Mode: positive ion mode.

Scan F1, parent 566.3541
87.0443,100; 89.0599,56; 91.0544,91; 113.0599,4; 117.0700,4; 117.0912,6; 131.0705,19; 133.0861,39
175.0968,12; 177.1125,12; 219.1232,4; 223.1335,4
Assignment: Likely OCCOCCOCCOCCOCCOCCOCCOCCOCCOCCOCc1ccccc1 (C27H48O11, [M+NH4]+). Eluted at 7.0 min.
Structure candidates for C27H48O11 [M+NH4]+, most likely first: OCCOCCOCCOCCOCCOCCOCCOCCOCCOCCOCc1ccccc1: 0.74 | none of these: 0.26
Peak formulas, by exact mass: 87.0443 C4H7O2+ | 89.0599 C4H9O2+ (piece *CCOCCO) | 91.0544 C7H7+ benzyl/tropylium | 113.0599 C6H9O2+ | 117.0700 C9H9+ | 117.0912 C6H13O2+ | 131.0705 C6H11O3+ | 175.0968 C8H15O4+ | 177.1125 C8H17O4+ (piece *CCOCCOCCOCCO) | 219.1232 C10H19O5+ | 223.1335 C13H19O3+ (piece *CCOCCOCCOCc1ccccc1)

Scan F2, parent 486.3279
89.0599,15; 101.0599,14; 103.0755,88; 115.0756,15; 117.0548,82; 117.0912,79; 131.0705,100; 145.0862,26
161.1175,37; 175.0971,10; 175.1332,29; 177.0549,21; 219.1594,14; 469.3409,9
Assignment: Ion C22H48NO10+, likely [M+NH4]+ of C22H44O10; structure open. Eluted at 7.0 min.
Peak formulas, by exact mass: 89.0599 C4H9O2+ | 101.0599 C5H9O2+ | 103.0755 C5H11O2+ | 115.0756 C6H11O2+ | 117.0548 C5H9O3+ | 117.0912 C6H13O2+ | 131.0705 C6H11O3+ | 145.0862 C7H13O3+ | 161.1175 C8H17O3+ | 175.0971 C8H15O4+ | 175.1332 C9H19O3+ | 177.0549 C10H9O3+ | 219.1594 C11H23O4+

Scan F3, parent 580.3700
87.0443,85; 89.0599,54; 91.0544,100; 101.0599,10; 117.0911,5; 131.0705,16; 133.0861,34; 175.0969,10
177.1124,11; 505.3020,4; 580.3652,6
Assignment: Tentatively OCCOCCOCCCOCCOCCOCCOCCOCCOCCOCCOCc1ccccc1 or a related isomer (C28H50O11, [M+NH4]+). Class: Benzene and substituted derivatives. Eluted at 7.3 min.
Peak formulas, by exact mass: 87.0443 C4H7O2+ | 89.0599 C4H9O2+ | 91.0544 C7H7+ | 101.0599 C5H9O2+ | 117.0911 C6H13O2+ | 131.0705 C6H11O3+ | 175.0969 C8H15O4+ | 177.1124 C8H17O4+ | 505.3020 C25H45O10+ | 580.3652 C28H54NO11+ precursor

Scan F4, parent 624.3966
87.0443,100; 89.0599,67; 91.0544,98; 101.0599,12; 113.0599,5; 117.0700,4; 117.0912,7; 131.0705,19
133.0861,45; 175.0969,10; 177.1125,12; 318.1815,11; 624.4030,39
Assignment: Ion C30H58NO12+, likely [M+NH4]+ of C30H54O12; structure open. Eluted at 7.4 min.
Peak formulas, by exact mass: 87.0443 C4H7O2+ | 89.0599 C4H9O2+ | 91.0544 C7H7+ | 101.0599 C5H9O2+ | 113.0599 C6H9O2+ | 117.0700 C9H9+ | 117.0912 C6H13O2+ | 131.0705 C6H11O3+ | 175.0969 C8H15O4+ | 177.1125 C8H17O4+ | 624.4030 C30H58NO12+ precursor

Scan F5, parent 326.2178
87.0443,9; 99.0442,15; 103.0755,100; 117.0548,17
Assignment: Ion C14H32NO7+, likely [M+NH4]+ of C14H28O7; structure open. Eluted at 7.4 min.
Peak formulas, by exact mass: 87.0443 C4H7O2+ | 99.0442 C5H7O2+ | 103.0755 C5H11O2+ | 117.0548 C5H9O3+

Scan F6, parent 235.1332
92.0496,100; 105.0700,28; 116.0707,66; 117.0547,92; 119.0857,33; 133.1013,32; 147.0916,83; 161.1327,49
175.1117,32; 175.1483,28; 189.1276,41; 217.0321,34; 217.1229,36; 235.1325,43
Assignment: The ion is C14H19O3+. Eluted at 7.4 min.
Peak formulas, by exact mass: 105.0700 C8H9+ | 117.0547 C5H9O3+ | 119.0857 C9H11+ | 161.1327 C12H17+ | 175.1117 C12H15O+ | 189.1276 C13H17O+ | 217.1229 C14H17O2+ | 235.1325 C14H19O3+ precursor

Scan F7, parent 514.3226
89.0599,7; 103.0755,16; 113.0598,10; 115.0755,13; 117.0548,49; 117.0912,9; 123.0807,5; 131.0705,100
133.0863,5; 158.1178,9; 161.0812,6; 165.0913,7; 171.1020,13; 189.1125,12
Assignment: Ion C23H48NO11+, likely [M+NH4]+ of C23H44O11; structure open. Eluted at 7.5 min.
Peak formulas, by exact mass: 89.0599 C4H9O2+ | 103.0755 C5H11O2+ | 113.0598 C6H9O2+ | 115.0755 C6H11O2+ | 117.0548 C5H9O3+ | 117.0912 C6H13O2+ | 123.0807 C8H11O+ | 131.0705 C6H11O3+ | 158.1178 C8H16NO2+ | 161.0812 C7H13O4+ | 165.0913 C10H13O2+ | 171.1020 C9H15O3+ | 189.1125 C9H17O4+

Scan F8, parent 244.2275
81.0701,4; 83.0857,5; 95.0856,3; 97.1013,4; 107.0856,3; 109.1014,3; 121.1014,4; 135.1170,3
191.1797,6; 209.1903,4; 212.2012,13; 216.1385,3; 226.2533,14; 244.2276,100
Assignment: The ion is C14H30NO2+. Eluted at 7.5 min.
Peak formulas, by exact mass: 81.0701 C6H9+ | 83.0857 C6H11+ | 95.0856 C7H11+ | 97.1013 C7H13+ | 107.0856 C8H11+ | 109.1014 C8H13+ | 121.1014 C9H13+ | 191.1797 C14H23+ | 209.1903 C14H25O+ | 212.2012 C13H26NO+ | 244.2276 C14H30NO2+ precursor

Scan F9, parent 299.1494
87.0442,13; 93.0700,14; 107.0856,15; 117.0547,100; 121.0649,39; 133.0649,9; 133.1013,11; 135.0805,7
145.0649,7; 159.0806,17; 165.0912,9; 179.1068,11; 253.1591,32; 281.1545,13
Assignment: Ion C15H23O6+, likely [M+H]+ of C15H22O6; structure open. Eluted at 7.8 min.
Peak formulas, by exact mass: 87.0442 C4H7O2+ | 93.0700 C7H9+ | 107.0856 C8H11+ | 117.0547 C5H9O3+ | 121.0649 C8H9O+ | 133.0649 C9H9O+ | 135.0805 C9H11O+ | 145.0649 C10H9O+ | 159.0806 C11H11O+ | 165.0912 C10H13O2+ | 179.1068 C11H15O2+

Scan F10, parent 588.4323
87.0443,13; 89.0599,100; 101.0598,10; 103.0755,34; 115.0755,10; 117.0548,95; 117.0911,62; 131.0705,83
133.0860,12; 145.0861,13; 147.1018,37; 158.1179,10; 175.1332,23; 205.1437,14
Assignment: Ion C28H62NO11+, likely [M+NH4]+ of C28H58O11; structure open. Eluted at 7.8 min.
Peak formulas, by exact mass: 87.0443 C4H7O2+ | 89.0599 C4H9O2+ | 101.0598 C5H9O2+ | 103.0755 C5H11O2+ | 115.0755 C6H11O2+ | 117.0548 C5H9O3+ | 117.0911 C6H13O2+ | 131.0705 C6H11O3+ | 145.0861 C7H13O3+ | 147.1018 C7H15O3+ | 158.1179 C8H16NO2+ | 175.1332 C9H19O3+ | 205.1437 C10H21O4+

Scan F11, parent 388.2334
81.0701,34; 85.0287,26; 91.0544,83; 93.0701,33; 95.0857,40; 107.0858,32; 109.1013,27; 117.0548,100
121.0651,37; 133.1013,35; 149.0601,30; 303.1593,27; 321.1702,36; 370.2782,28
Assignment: Tentative formulas, best first: C19H34NO7+ (87% of fragment height). Assuming C19H34NO7+: peaks explained: 321.1702 C18H25O5+, 303.1593 C18H23O4+, 149.0601 C9H9O2+, 121.0651 C8H9O+, 117.0548 C5H9O3+, 109.1013 C8H13+, 107.0858 C8H11+, 95.0857 C7H11+, 93.0701 C7H9+, 91.0544 C7H7+, 85.0287 C4H5O2+, 81.0701 C6H9+. Eluted at 7.8 min.

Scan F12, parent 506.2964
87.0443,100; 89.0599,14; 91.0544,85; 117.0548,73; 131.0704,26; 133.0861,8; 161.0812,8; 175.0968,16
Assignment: Tentatively COC(=O)COCCOCCOCCOCCOCCOCCOCCOCc1ccccc1 or a related isomer (C24H40O10, [M+NH4]+). Eluted at 7.9 min.
Structure candidates for C24H40O10 [M+NH4]+, most likely first: COC(=O)COCCOCCOCCOCCOCCOCCOCCOCc1ccccc1: 0.32 | O=C(CCOCCOCCOCCOCCOCCOCCOCCO)OCc1ccccc1: 0.14 | O=C(O)CCOCCOCCOCCOCCOCCOCCOCCOCc1ccccc1: 0.12 | none of these: 0.42
Peak formulas, by exact mass: 87.0443 C4H7O2+ | 89.0599 C4H9O2+ | 91.0544 C7H7+ | 117.0548 C5H9O3+ | 131.0704 C6H11O3+ | 161.0812 C7H13O4+ | 175.0968 C8H15O4+

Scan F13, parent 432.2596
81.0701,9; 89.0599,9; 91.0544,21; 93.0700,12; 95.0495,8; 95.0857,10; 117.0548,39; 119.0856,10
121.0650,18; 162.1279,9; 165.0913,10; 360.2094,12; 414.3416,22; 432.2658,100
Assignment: Fragments with one fitting formula: 165.0913 C10H13O2+, 162.1279 C11H16N+, 121.0650 C8H9O+, 119.0856 C9H11+, 117.0548 C5H9O3+, 95.0857 C7H11+, 95.0495 C6H7O+, 93.0700 C7H9+, 91.0544 C7H7+, 89.0599 C4H9O2+, 81.0701 C6H9+. Commonly read as 91.0544 (benzyl or tropylium), 89.0599 (polyethylene glycol unit), though other structures fit. Eluted at 7.9 min.

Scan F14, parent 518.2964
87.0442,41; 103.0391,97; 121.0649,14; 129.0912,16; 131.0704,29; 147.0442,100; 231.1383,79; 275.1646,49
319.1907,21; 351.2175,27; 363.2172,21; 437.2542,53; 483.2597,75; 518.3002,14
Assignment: Ion C25H44NO10+, likely [M+NH4]+ of C25H40O10; structure open. Eluted at 7.9 min.
Peak formulas, by exact mass: 87.0442 C4H7O2+ | 103.0391 C4H7O3+ | 121.0649 C8H9O+ | 129.0912 C7H13O2+ | 131.0704 C6H11O3+ | 147.0442 C9H7O2+ | 231.1383 C15H19O2+ | 275.1646 C17H23O3+ | 351.2175 C20H31O5+ | 437.2542 C24H37O7+ | 483.2597 C25H39O9+ | 518.3002 C25H44NO10+ precursor

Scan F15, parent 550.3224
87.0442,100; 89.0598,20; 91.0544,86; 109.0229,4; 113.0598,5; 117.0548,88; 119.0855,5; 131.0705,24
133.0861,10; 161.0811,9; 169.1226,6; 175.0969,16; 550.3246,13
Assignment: Tentatively COC(=O)COCCOCCOCCOCCOCCOCCOCCOCCOCc1ccccc1 or a related isomer (C26H44O11, [M+NH4]+). Eluted at 7.9 min.
Structure candidates for C26H44O11 [M+NH4]+, most likely first: COC(=O)COCCOCCOCCOCCOCCOCCOCCOCCOCc1ccccc1: 0.23 | O=C(O)CCOCCOCCOCCOCCOCCOCCOCCOCCOCc1ccccc1: 0.17 | O=C(CCOCCOCCOCCOCCOCCOCCOCCOCCO)OCc1ccccc1: 0.06 | COC(=O)CCOCCOCCOCCOCCOCCOCCOCCOCOCc1ccccc1 (in silico): 0.03 | none of these: 0.51
Peak formulas, by exact mass: 87.0442 C4H7O2+ | 89.0598 C4H9O2+ | 91.0544 C7H7+ | 113.0598 C6H9O2+ | 117.0548 C5H9O3+ | 119.0855 C9H11+ | 131.0705 C6H11O3+ | 161.0811 C7H13O4+ | 169.1226 C10H17O2+ | 175.0969 C8H15O4+ | 550.3246 C26H48NO11+ precursor

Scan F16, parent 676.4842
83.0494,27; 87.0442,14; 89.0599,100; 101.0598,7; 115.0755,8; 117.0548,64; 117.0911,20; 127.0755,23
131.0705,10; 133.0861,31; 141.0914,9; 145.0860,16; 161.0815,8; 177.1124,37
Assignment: Ion C32H70NO13+, likely [M+NH4]+ of C32H66O13; structure open. A better scan would help confirm this. Eluted at 8.0 min.
Peak formulas, by exact mass: 83.0494 C5H7O+ | 87.0442 C4H7O2+ | 89.0599 C4H9O2+ | 101.0598 C5H9O2+ | 115.0755 C6H11O2+ | 117.0548 C5H9O3+ | 117.0911 C6H13O2+ | 127.0755 C7H11O2+ | 131.0705 C6H11O3+ | 141.0914 C8H13O2+ | 145.0860 C7H13O3+ | 161.0815 C7H13O4+ | 177.1124 C8H17O4+

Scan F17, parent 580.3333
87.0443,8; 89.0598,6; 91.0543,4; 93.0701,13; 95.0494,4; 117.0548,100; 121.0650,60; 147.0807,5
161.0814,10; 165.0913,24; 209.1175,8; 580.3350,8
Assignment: Tentatively COC(=O)COCCOCCOCCOCCOCCOCCOCCOCCOCCOc1ccccc1 (C27H46O12, [M+NH4]+). Eluted at 8.1 min.
Structure candidates for C27H46O12 [M+NH4]+, most likely first: COC(=O)COCCOCCOCCOCCOCCOCCOCCOCCOCCOc1ccccc1: 0.56 | O=C(O)CCOCCOCCOCCOCCOCCOCCOCCOCCOCCOc1ccccc1: 0.06 | none of these: 0.38
Peak formulas, by exact mass: 87.0443 C4H7O2+ | 89.0598 C4H9O2+ | 91.0543 C7H7+ | 93.0701 C7H9+ | 95.0494 C6H7O+ | 117.0548 C5H9O3+ | 121.0650 C8H9O+ | 147.0807 C10H11O+ | 161.0814 C7H13O4+ | 165.0913 C10H13O2+ | 209.1175 C12H17O3+ | 580.3350 C27H50NO12+ precursor

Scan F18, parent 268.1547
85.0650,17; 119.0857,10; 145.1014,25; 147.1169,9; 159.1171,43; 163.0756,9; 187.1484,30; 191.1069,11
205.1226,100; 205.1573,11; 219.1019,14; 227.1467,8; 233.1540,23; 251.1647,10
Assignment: Ion C14H22NO4+, likely [M+NH4]+ of C14H18O4; structure open. Eluted at 8.2 min.
Peak formulas, by exact mass: 85.0650 C5H9O+ | 119.0857 C9H11+ | 145.1014 C11H13+ | 147.1169 C11H15+ | 159.1171 C12H15+ | 163.0756 C10H11O2+ | 191.1069 C12H15O2+ | 205.1226 C13H17O2+ | 219.1019 C13H15O3+

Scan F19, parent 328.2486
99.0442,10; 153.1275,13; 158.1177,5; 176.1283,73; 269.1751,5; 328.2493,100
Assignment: Ion C18H34NO4+, likely [M]+ of C18H34NO4; structure open. Eluted at 8.2 min.
Structure candidates for C18H34NO4 [M]+, most likely first: CCCCCCCC=CC(=O)OC(CC[N+](C)(C)C)CC(=O)O (in silico): 0.19 | none of these: 0.81
Peak formulas, by exact mass: 99.0442 C5H7O2+ | 153.1275 C10H17O+ | 158.1177 C8H16NO2+ | 176.1283 C8H18NO3+ | 269.1751 C15H25O4+ | 328.2493 C18H34NO4+ precursor

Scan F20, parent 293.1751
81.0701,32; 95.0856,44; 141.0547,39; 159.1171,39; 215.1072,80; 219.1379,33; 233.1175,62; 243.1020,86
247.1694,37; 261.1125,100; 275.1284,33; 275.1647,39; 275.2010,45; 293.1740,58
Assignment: The ion is C17H25O4+. Eluted at 8.2 min.
Peak formulas, by exact mass: 81.0701 C6H9+ | 95.0856 C7H11+ | 141.0547 C7H9O3+ | 159.1171 C12H15+ | 215.1072 C14H15O2+ | 219.1379 C14H19O2+ | 233.1175 C14H17O3+ | 247.1694 C16H23O2+ | 275.1647 C17H23O3+ | 293.1740 C17H25O4+ precursor

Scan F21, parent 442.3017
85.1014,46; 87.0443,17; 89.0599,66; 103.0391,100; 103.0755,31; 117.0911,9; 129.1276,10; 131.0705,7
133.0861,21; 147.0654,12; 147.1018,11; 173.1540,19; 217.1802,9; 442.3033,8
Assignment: Tentatively CCCCCCOCCOCCOCCOCCOCCOCCOCC(=O)O (C20H40O9, [M+NH4]+). Eluted at 8.2 min.
Structure candidates for C20H40O9 [M+NH4]+, most likely first: CCCCCCOCCOCCOCCOCCOCCOCCOCC(=O)O: 0.57 | none of these: 0.43
Peak formulas, by exact mass: 85.1014 C6H13+ | 87.0443 C4H7O2+ | 89.0599 C4H9O2+ | 103.0391 C4H7O3+ | 103.0755 C5H11O2+ | 117.0911 C6H13O2+ | 129.1276 C8H17O+ | 131.0705 C6H11O3+ | 147.0654 C6H11O4+ | 147.1018 C7H15O3+ | 173.1540 C10H21O2+ | 217.1802 C12H25O3+ | 442.3033 C20H44NO9+ precursor

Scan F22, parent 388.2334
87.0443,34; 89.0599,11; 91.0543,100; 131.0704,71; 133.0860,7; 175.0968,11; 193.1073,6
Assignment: Tentatively COC(=O)CCOCCOCCOCCOCCOCc1ccccc1 or a related isomer (C19H30O7, [M+NH4]+). Eluted at 8.3 min.
Structure candidates for C19H30O7 [M+NH4]+, most likely first: COC(=O)CCOCCOCCOCCOCCOCc1ccccc1: 0.37 | O=C(O)CCCOCCOCCOCCOCCOCc1ccccc1 (in silico): 0.03 | none of these: 0.60
Peak formulas, by exact mass: 87.0443 C4H7O2+ | 89.0599 C4H9O2+ | 91.0543 C7H7+ | 131.0704 C6H11O3+ | 175.0968 C8H15O4+ | 193.1073 C8H17O5+

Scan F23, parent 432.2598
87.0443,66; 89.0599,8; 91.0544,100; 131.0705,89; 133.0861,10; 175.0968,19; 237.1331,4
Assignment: Tentatively COC(=O)CCOCCOCCOCCOCCOCCOCc1ccccc1 (C21H34O8, [M+NH4]+). Eluted at 8.3 min.
Structure candidates for C21H34O8 [M+NH4]+, most likely first: COC(=O)CCOCCOCCOCCOCCOCCOCc1ccccc1: 0.62 | CC(=O)OCCOCCOCCOCCOCCOCCOCc1ccccc1: 0.06 | none of these: 0.32
Peak formulas, by exact mass: 87.0443 C4H7O2+ | 89.0599 C4H9O2+ | 91.0544 C7H7+ | 131.0705 C6H11O3+ | 175.0968 C8H15O4+ | 237.1331 C10H21O6+

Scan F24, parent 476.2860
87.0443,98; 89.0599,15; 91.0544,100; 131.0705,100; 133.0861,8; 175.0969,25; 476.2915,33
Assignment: Tentative composition C23H42NO9+. This ion alone may not settle the call. Eluted at 8.4 min.
Peak formulas, by exact mass: 87.0443 C4H7O2+ | 89.0599 C4H9O2+ | 91.0544 C7H7+ | 131.0705 C6H11O3+ | 175.0969 C8H15O4+ | 476.2915 C23H42NO9+ precursor

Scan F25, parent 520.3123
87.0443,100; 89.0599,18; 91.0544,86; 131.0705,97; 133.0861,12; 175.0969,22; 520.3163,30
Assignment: Tentative composition C25H46NO10+. Eluted at 8.4 min.
Peak formulas, by exact mass: 87.0443 C4H7O2+ | 89.0599 C4H9O2+ | 91.0544 C7H7+ | 131.0705 C6H11O3+ | 175.0969 C8H15O4+ | 520.3163 C25H46NO10+ precursor

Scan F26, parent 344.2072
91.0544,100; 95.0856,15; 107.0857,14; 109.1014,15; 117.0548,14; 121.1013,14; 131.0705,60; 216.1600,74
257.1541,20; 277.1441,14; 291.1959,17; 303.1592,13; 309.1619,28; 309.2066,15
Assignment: Tentative composition C17H30NO6+. Eluted at 8.4 min.
Peak formulas, by exact mass: 91.0544 C7H7+ | 95.0856 C7H11+ | 107.0857 C8H11+ | 109.1014 C8H13+ | 117.0548 C5H9O3+ | 121.1013 C9H13+ | 131.0705 C6H11O3+ | 216.1600 C11H22NO3+ | 277.1441 C16H21O4+

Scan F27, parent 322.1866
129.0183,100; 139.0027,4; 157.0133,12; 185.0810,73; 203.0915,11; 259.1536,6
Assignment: Tentatively 1,3-Dibutyl citrate, CCCCOC(=O)CC(O)(CC(=O)OCCCC)C(=O)O or a related isomer (C14H24O7, [M+NH4]+). Eluted at 8.5 min.
Structure candidates for C14H24O7 [M+NH4]+, most likely first: 1,3-Dibutyl citrate, CCCCOC(=O)CC(O)(CC(=O)OCCCC)C(=O)O: 0.28 | 5-butoxy-3-butoxycarbonyl-3-hydroxy-5-oxopentanoic acid, CCCCOC(=O)CC(O)(CC(=O)O)C(=O)OCCCC: 0.09 | none of these: 0.63
Peak formulas, by exact mass: 129.0183 C5H5O4+ | 157.0133 C6H5O5+ | 203.0915 C9H15O5+ | 259.1536 C13H23O5+

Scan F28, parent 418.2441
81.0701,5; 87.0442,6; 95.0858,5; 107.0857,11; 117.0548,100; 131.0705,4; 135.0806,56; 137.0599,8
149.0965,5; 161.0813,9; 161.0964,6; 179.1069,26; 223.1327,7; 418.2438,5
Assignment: Tentative composition C20H36NO8+. This ion alone may not settle the call. Eluted at 8.7 min.
Peak formulas, by exact mass: 81.0701 C6H9+ | 87.0442 C4H7O2+ | 95.0858 C7H11+ | 107.0857 C8H11+ | 117.0548 C5H9O3+ | 131.0705 C6H11O3+ | 135.0806 C9H11O+ | 137.0599 C8H9O2+ | 149.0965 C10H13O+ | 161.0813 C7H13O4+ | 161.0964 C11H13O+ | 179.1069 C11H15O2+ | 223.1327 C13H19O3+ | 418.2438 C20H36NO8+ precursor

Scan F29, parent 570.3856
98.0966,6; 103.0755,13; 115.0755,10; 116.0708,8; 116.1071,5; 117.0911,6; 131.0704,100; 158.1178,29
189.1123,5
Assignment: Tentative formulas, best first: C27H56NO11+ (100% of fragment height). Assuming C27H56NO11+: fragments: 189.1123 C9H17O4+, 158.1178 C8H16NO2+, 131.0704 C6H11O3+, 117.0911 C6H13O2+, 115.0755 C6H11O2+, 103.0755 C5H11O2+. Eluted at 8.8 min.

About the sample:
Source given for the study: environmental samples
Acquired on: Q Exactive
Material: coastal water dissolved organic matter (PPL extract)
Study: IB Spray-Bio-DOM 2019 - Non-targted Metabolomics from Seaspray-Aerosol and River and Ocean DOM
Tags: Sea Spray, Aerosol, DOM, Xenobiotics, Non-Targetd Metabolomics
